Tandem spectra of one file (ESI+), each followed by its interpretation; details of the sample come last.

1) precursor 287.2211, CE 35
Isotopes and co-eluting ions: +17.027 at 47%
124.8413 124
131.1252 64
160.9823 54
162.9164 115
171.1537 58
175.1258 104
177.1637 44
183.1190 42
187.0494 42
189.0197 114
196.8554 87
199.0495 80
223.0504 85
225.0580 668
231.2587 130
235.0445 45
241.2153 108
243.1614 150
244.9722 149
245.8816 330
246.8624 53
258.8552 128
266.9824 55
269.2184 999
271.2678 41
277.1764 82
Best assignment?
Tentative composition C16H31O4+. Much of the strong signal is not assigned to this ion. Retention 19.2 min.

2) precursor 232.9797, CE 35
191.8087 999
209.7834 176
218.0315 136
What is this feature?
Reads as inorganic or metal-containing ion. Confidence 0.80. Retention 19.4 min.

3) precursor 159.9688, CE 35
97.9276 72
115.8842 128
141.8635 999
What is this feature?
Reads as inorganic or metal-containing ion. Confidence 0.65. Retention 19.4 min.

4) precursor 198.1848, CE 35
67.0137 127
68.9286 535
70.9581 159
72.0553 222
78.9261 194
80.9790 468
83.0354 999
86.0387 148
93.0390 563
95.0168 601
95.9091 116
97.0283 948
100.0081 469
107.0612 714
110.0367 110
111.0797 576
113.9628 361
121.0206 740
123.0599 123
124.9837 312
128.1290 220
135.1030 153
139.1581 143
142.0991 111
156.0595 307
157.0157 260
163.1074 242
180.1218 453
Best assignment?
Tentative composition C12H24NO+. Much of the strong signal is not assigned to this ion. Retention 19.5 min.

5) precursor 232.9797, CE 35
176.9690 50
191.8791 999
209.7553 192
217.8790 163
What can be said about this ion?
Reads as inorganic or metal-containing ion. This scan alone may not settle the call. Confidence 0.78. Retention 19.9 min.

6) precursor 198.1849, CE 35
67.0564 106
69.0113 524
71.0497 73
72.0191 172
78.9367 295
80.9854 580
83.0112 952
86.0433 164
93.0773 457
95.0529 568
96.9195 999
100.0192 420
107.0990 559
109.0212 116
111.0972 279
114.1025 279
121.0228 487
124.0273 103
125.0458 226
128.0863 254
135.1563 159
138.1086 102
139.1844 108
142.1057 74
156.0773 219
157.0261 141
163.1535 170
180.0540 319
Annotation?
Tentative composition C12H24NO+. Much of the strong signal is not assigned to this ion. Retention 20.0 min.

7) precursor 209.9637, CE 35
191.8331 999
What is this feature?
Reads as inorganic or metal-containing ion. Confidence 0.65. Retention 20.1 min.

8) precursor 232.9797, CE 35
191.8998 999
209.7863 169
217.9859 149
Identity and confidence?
Reads as inorganic or metal-containing ion. Confidence 0.80. Retention 20.3 min.

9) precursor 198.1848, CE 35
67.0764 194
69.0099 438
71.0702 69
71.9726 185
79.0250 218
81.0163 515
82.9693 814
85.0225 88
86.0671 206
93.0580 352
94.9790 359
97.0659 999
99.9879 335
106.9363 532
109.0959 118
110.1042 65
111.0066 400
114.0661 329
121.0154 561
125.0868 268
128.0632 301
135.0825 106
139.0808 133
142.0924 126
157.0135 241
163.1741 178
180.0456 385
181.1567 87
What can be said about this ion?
Tentative composition C12H24NO+. Much of the strong signal is not assigned to this ion. Retention 20.5 min.

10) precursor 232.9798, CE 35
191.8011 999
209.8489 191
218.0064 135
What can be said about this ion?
Reads as inorganic or metal-containing ion. This scan alone may not settle the call. Confidence 0.78. Retention 20.7 min.

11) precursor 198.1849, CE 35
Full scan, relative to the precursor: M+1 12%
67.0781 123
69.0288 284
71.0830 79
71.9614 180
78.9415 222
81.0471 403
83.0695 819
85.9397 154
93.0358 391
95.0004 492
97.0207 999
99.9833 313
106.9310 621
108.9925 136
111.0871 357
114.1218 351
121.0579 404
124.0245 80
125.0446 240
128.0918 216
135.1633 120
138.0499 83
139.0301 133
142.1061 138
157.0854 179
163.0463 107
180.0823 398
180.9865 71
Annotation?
Tentative composition C12H24NO+. Much of the strong signal is not assigned to this ion. Retention 20.9 min.

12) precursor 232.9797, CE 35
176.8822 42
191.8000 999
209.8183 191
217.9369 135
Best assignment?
Reads as inorganic or metal-containing ion. Confidence 0.65. Retention 21.1 min.

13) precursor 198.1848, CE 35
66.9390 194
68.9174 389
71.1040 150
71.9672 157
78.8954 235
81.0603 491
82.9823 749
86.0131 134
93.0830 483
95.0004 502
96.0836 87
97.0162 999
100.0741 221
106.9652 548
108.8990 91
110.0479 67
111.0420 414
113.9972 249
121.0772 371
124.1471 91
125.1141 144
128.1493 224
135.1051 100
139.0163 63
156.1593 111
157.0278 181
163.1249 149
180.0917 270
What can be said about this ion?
Tentative composition C12H24NO+. Much of the strong signal is not assigned to this ion. Retention 21.3 min.

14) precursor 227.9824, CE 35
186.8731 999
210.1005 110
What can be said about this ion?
Reads as inorganic or metal-containing ion. Confidence 0.65. Retention 21.3 min.

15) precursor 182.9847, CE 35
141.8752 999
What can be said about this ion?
Reads as inorganic or metal-containing ion. Confidence 0.65. The spectrum may be mixed. Retention 21.4 min.

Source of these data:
Mass spectrometer: LTQ-FT (Thermo Fisher Scientific)
Sample metadata: blank injection
Title: LC-MS analysis of parsley
